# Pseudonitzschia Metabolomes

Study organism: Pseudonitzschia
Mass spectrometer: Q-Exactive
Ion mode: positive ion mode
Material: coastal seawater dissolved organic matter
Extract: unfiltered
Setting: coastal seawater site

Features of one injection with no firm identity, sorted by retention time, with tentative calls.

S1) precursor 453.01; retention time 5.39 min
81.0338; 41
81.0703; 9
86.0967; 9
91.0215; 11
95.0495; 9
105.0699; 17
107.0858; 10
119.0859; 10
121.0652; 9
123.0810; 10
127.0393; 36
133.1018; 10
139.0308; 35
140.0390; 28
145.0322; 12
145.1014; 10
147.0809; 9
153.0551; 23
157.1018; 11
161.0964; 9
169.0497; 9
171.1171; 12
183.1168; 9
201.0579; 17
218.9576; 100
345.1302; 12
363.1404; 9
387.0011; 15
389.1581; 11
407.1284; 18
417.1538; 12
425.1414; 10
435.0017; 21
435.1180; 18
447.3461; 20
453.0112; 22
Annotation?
Fragments with one fitting formula: 171.1171 C13H15+, 157.1018 C12H13+, 153.0551 C8H9O3+, 145.1014 C11H13+, 133.1018 C10H13+, 127.0393 C6H7O3+, 123.0810 C8H11O+, 121.0652 C8H9O+, 119.0859 C9H11+, 107.0858 C8H11+, 105.0699 C8H9+, 95.0495 C6H7O+, 86.0967 C5H12N+, 81.0703 C6H9+, 81.0338 C5H5O+. No formula scored well. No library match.

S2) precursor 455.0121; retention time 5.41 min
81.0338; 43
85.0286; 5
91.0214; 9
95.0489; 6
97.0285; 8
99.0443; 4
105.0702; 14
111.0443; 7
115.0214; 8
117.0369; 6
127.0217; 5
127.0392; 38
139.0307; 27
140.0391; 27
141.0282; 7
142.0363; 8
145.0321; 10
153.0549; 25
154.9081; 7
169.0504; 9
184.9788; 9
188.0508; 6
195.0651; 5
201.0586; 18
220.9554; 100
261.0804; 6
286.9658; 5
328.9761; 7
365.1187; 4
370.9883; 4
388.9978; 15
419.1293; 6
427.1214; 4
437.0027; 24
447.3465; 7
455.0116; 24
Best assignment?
Fragments with one fitting formula: 153.0549 C8H9O3+, 127.0392 C6H7O3+, 111.0443 C6H7O2+, 105.0702 C8H9+, 97.0285 C5H5O2+, 85.0286 C4H5O2+, 81.0338 C5H5O+. No formula scored well. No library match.

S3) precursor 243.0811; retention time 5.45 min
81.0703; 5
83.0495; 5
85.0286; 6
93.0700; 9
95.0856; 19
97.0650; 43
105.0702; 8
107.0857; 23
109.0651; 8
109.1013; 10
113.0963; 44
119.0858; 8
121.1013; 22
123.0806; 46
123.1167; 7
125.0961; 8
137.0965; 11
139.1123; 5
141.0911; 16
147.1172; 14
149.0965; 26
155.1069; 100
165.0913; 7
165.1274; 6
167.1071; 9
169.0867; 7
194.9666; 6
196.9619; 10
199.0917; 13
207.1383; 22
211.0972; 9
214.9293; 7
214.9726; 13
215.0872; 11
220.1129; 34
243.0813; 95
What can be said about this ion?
Fragments with one fitting formula: 169.0867 C9H13O3+, 155.1069 C9H15O2+, 149.0965 C10H13O+, 141.0911 C8H13O2+, 139.1123 C9H15O+, 137.0965 C9H13O+, 125.0961 C8H13O+, 123.1167 C9H15+, 123.0806 C8H11O+, 121.1013 C9H13+, 119.0858 C9H11+, 113.0963 C7H13O+, 109.1013 C8H13+, 109.0651 C7H9O+, 107.0857 C8H11+, 105.0702 C8H9+, 97.0650 C6H9O+, 95.0856 C7H11+, 93.0700 C7H9+, 85.0286 C4H5O2+, 83.0495 C5H7O+, 81.0703 C6H9+. No formula scored well. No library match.

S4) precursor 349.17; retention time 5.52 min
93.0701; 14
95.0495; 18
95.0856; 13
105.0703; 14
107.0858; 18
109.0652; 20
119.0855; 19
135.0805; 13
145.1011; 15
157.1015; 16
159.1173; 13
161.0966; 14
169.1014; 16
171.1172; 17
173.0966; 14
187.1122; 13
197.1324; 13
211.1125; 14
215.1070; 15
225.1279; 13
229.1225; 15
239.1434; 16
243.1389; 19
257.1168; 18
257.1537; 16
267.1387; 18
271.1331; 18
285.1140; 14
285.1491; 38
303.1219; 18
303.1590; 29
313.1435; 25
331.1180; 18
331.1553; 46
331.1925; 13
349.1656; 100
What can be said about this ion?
Likely calcium adduct ion: CaC15H32NO3Cl+.

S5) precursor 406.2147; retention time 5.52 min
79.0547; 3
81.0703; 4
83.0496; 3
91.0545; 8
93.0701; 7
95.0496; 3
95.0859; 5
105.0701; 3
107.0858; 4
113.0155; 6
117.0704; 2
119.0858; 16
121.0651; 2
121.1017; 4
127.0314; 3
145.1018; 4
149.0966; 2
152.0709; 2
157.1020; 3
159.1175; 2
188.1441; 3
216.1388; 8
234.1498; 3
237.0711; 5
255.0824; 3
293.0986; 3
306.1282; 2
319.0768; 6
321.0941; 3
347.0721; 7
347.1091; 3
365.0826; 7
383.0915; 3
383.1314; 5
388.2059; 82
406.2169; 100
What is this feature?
Fragments with one fitting formula: 145.1018 C11H13+, 119.0858 C9H11+, 107.0858 C8H11+, 95.0859 C7H11+, 93.0701 C7H9+, 91.0545 C7H7+. No formula scored well. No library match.

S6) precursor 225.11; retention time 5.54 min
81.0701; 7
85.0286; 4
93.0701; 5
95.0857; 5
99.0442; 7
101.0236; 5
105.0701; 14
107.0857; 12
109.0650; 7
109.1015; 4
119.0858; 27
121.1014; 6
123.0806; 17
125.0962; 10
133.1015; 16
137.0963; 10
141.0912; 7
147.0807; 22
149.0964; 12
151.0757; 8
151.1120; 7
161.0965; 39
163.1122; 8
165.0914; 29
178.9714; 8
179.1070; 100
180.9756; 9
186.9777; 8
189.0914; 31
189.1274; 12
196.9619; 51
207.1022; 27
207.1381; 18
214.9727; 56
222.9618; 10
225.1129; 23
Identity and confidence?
Fragments with one fitting formula: 141.0912 C8H13O2+, 125.0962 C8H13O+, 99.0442 C5H7O2+, 95.0857 C7H11+, 81.0701 C6H9+. No formula scored well. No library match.

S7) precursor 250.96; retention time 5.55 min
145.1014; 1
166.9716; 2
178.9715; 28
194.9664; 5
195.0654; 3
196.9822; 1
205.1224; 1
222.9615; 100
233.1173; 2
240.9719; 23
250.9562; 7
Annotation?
Reads as inorganic or metal-containing ion.

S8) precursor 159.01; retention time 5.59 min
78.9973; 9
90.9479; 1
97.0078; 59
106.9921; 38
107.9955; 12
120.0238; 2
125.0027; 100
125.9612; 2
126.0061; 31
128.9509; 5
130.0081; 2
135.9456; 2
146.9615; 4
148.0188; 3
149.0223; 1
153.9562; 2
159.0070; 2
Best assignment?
Likely calcium adduct ion: CaC6H5N3+.

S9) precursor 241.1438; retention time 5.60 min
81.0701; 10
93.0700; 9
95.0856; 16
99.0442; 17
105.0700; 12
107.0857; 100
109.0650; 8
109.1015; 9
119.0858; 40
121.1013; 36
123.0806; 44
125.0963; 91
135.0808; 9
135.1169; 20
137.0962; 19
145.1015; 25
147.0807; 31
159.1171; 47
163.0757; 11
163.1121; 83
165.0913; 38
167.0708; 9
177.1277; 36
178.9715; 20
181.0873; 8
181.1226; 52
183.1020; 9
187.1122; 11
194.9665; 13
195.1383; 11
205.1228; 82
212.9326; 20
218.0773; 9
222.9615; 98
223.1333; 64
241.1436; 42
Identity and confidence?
Fragments with one fitting formula: 163.1121 C11H15O+, 137.0962 C9H13O+, 135.1169 C10H15+, 135.0808 C9H11O+, 125.0963 C8H13O+, 123.0806 C8H11O+, 121.1013 C9H13+, 119.0858 C9H11+, 109.1015 C8H13+, 109.0650 C7H9O+, 107.0857 C8H11+, 105.0700 C8H9+, 99.0442 C5H7O2+, 95.0856 C7H11+, 93.0700 C7H9+, 81.0701 C6H9+. No formula scored well. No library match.

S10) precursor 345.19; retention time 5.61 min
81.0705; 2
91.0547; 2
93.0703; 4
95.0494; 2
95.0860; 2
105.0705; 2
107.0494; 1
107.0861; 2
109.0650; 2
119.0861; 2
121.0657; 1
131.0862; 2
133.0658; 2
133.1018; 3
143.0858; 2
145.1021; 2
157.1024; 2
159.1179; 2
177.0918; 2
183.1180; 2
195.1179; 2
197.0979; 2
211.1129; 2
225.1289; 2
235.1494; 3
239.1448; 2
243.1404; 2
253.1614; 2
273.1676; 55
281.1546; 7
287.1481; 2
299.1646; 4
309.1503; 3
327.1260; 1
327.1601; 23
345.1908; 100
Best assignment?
Fragments with one fitting formula: 133.1018 C10H13+, 93.0703 C7H9+. No formula scored well. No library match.

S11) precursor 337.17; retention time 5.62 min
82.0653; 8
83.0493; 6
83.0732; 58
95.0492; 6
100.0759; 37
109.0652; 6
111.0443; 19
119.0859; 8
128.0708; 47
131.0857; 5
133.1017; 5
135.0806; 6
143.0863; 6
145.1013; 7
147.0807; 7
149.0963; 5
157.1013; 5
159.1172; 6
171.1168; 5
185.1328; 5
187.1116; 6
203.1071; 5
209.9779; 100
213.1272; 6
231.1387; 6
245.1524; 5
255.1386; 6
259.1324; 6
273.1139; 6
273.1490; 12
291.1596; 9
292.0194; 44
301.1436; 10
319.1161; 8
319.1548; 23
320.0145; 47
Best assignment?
Fragments with one fitting formula: 171.1168 C13H15+, 159.1172 C12H15+, 157.1013 C12H13+, 145.1013 C11H13+, 143.0863 C11H11+, 135.0806 C9H11O+, 133.1017 C10H13+, 131.0857 C10H11+, 128.0708 C6H10NO2+, 119.0859 C9H11+, 111.0443 C6H7O2+, 109.0652 C7H9O+, 100.0759 C5H10NO+, 95.0492 C6H7O+, 83.0493 C5H7O+, 82.0653 C5H8N+. No formula scored well. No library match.

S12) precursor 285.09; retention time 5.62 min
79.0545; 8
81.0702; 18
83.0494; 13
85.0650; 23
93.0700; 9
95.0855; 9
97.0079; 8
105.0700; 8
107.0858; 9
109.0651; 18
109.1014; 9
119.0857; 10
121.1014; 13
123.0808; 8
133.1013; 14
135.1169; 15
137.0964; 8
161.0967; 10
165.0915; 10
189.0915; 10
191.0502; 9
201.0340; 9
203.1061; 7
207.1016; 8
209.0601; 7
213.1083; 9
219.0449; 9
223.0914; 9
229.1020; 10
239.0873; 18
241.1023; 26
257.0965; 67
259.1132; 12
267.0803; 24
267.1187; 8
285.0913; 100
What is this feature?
Fragments with one fitting formula: 137.0964 C9H13O+, 135.1169 C10H15+, 133.1013 C10H13+, 123.0808 C8H11O+, 121.1014 C9H13+, 119.0857 C9H11+, 109.1014 C8H13+, 109.0651 C7H9O+, 107.0858 C8H11+, 105.0700 C8H9+, 95.0855 C7H11+, 93.0700 C7H9+, 85.0650 C5H9O+, 83.0494 C5H7O+, 81.0702 C6H9+, 79.0545 C6H7+. No formula scored well. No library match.

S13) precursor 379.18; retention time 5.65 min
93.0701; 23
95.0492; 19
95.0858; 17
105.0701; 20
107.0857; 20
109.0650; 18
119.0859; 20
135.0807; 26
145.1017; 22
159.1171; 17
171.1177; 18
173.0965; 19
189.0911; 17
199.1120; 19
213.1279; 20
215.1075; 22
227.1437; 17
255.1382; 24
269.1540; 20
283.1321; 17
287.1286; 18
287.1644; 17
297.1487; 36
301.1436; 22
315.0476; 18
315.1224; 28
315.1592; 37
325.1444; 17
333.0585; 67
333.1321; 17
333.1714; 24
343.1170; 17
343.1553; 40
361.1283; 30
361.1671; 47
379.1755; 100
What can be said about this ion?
Fragments with one fitting formula: 171.1177 C13H15+, 159.1171 C12H15+, 145.1017 C11H13+, 135.0807 C9H11O+, 119.0859 C9H11+, 109.0650 C7H9O+, 107.0857 C8H11+, 105.0701 C8H9+, 95.0858 C7H11+, 95.0492 C6H7O+, 93.0701 C7H9+. No formula scored well. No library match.

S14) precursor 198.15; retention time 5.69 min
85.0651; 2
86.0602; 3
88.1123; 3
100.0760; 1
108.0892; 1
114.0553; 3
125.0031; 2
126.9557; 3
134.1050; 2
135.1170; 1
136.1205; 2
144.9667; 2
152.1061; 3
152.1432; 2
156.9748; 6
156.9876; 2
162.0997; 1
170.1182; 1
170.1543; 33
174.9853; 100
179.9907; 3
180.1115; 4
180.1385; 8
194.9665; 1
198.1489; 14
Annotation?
Fragments with one fitting formula: 170.1543 C10H20NO+. No formula scored well. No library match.

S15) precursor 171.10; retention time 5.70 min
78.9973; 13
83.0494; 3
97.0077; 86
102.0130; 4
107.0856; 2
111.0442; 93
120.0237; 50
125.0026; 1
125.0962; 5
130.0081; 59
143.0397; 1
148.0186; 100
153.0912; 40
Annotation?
Fragments with one fitting formula: 125.0962 C8H13O+, 111.0442 C6H7O2+. No formula scored well. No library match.

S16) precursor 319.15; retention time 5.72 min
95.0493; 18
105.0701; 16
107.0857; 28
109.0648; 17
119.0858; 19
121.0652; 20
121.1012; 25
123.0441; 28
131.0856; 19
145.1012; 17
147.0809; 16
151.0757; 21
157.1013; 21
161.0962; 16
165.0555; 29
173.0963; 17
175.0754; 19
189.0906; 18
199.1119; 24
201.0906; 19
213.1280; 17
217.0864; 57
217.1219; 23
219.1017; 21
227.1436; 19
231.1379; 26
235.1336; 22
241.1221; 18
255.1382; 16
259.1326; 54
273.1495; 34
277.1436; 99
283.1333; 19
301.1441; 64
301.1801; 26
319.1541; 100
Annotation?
Fragments with one fitting formula: 157.1013 C12H13+, 145.1012 C11H13+, 131.0856 C10H11+, 123.0441 C7H7O2+, 121.1012 C9H13+, 121.0652 C8H9O+, 119.0858 C9H11+, 109.0648 C7H9O+, 107.0857 C8H11+, 105.0701 C8H9+, 95.0493 C6H7O+. No formula scored well. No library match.
